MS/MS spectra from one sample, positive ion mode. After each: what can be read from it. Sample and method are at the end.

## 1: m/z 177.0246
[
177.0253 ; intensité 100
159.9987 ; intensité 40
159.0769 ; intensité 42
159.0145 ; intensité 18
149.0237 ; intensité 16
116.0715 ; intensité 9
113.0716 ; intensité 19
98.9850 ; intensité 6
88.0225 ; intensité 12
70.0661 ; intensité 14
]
Not annotated. RT 13.0 min.

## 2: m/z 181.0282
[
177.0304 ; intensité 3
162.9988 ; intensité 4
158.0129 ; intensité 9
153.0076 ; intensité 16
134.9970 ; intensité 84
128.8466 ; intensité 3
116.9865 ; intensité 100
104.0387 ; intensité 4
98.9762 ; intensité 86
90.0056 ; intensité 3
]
Likely calcium adduct ion: CaC6H9N2O2+. RT 12.9 min.

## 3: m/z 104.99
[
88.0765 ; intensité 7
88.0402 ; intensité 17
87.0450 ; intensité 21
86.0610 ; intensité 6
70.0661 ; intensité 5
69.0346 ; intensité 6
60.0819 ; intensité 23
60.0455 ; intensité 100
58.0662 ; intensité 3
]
Unknown. RT 13.0 min.

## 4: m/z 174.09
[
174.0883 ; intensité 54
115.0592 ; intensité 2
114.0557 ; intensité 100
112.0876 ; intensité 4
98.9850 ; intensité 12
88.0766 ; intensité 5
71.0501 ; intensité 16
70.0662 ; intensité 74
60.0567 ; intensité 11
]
Small ions: 114.0557 C5H8NO2+, 88.0766 C4H10NO+, 71.0501 C4H7O+, 70.0662 C4H8N+. Commonly read as 70.0662 (proline immonium), though other structures fit. RT 13.0 min.

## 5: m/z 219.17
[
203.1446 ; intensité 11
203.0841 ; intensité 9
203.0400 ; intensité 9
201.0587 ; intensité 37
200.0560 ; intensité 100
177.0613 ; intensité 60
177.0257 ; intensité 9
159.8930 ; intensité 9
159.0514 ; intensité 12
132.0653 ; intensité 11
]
Small ions: 132.0653 C5H10NO3+. RT 13.2 min.

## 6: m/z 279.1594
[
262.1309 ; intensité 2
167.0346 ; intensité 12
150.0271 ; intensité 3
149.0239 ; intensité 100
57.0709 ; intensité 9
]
Not annotated. RT 13.0 min.

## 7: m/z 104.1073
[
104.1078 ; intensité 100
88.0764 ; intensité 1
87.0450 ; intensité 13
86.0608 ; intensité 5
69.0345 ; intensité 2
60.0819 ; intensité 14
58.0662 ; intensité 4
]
Small ions: 88.0764 C4H10NO+, 58.0662 C3H8N+. RT 13.1 min.

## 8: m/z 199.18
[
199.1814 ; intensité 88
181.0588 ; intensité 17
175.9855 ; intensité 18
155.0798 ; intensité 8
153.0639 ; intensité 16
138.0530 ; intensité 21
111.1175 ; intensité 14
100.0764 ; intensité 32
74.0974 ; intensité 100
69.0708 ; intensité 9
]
Small ions: 111.1175 C8H15+, 100.0764 C5H10NO+, 74.0974 C4H12N+, 69.0708 C5H9+. RT 13.1 min.

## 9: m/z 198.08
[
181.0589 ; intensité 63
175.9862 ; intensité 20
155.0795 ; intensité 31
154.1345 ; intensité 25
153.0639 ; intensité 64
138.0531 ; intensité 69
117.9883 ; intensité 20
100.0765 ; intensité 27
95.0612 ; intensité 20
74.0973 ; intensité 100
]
Small ions: 95.0612 C5H7N2+, 74.0973 C4H12N+. RT 13.0 min.

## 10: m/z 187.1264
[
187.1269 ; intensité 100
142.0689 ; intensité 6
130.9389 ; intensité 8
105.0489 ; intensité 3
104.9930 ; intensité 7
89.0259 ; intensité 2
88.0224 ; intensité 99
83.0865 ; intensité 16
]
Small ions: 83.0865 C6H11+. RT 13.1 min.

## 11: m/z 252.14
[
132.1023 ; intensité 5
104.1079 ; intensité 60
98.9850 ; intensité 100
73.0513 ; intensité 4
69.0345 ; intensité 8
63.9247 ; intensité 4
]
Small ions: 104.1079 C5H14NO+, 69.0345 C4H5O+. Commonly read as 104.1079 (choline), though other structures fit. RT 13.1 min.

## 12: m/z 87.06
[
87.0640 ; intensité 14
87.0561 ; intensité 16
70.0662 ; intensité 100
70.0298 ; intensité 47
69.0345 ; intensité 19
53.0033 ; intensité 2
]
Not annotated. RT 12.9 min.

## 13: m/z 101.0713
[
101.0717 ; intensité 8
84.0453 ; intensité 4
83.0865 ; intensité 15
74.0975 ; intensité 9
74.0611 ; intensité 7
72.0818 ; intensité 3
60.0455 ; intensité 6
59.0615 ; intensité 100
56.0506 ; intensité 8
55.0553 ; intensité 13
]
Small ions: 74.0611 C3H8NO+. RT 13.0 min.

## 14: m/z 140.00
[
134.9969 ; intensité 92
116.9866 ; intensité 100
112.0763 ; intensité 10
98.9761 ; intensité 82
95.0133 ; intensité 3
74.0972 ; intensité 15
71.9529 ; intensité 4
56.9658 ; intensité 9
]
Likely inorganic or metal-containing ion. RT 13.2 min.

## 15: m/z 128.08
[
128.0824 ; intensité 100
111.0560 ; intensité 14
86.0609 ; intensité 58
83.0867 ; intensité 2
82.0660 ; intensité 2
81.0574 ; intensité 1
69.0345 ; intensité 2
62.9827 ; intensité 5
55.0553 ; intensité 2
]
No confident match or formula. RT 13.0 min.

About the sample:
Organism or sample type: Geodermatophilaceae_bacterium
Mass spectrometer: Q Exactive
Preparation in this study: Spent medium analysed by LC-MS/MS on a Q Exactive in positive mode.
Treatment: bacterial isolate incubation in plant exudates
Material: spent medium
Method: Q Exactive, positive mode, LC-MS/MS
Strain: URHA0031
Project: Avena isolates exudates uptake
